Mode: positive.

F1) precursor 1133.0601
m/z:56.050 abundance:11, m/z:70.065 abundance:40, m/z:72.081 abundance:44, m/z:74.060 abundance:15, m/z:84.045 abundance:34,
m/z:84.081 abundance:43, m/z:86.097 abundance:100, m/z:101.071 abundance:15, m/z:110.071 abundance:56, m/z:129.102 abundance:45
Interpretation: Fragments with one fitting formula: 129.102 C6H13N2O+, 110.071 C5H8N3+, 101.071 C4H9N2O+, 86.097 C5H12N+, 84.081 C5H10N+, 84.045 C4H6NO+, 74.060 C3H8NO+, 72.081 C4H10N+, 70.065 C4H8N+, 56.050 C3H6N+. Eluted at 3.5 min.

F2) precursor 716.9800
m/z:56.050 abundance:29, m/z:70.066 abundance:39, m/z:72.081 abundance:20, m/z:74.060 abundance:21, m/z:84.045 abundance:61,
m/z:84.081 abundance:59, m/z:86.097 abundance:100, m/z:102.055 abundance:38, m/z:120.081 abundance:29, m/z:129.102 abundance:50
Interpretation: Fragments with one fitting formula: 129.102 C6H13N2O+, 120.081 C8H10N+, 102.055 C4H8NO2+, 86.097 C5H12N+, 84.081 C5H10N+, 84.045 C4H6NO+, 74.060 C3H8NO+, 72.081 C4H10N+, 70.066 C4H8N+, 56.050 C3H6N+. Eluted at 4.0 min.

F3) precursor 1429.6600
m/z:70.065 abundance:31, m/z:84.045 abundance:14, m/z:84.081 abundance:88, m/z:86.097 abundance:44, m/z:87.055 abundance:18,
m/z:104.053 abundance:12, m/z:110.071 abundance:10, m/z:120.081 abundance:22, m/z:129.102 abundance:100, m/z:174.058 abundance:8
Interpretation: Fragments with one fitting formula: 129.102 C6H13N2O+, 120.081 C8H10N+, 110.071 C5H8N3+, 87.055 C3H7N2O+, 86.097 C5H12N+, 84.081 C5H10N+, 84.045 C4H6NO+, 70.065 C4H8N+. Eluted at 4.0 min.

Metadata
Organism or sample type: Mus musculus
Instrument: Q Exactive
Study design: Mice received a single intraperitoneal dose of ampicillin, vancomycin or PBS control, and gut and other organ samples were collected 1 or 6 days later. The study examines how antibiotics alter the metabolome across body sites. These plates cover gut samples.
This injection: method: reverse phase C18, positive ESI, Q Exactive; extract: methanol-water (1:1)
Dataset: ABX 3D Mouse Plates 1-16
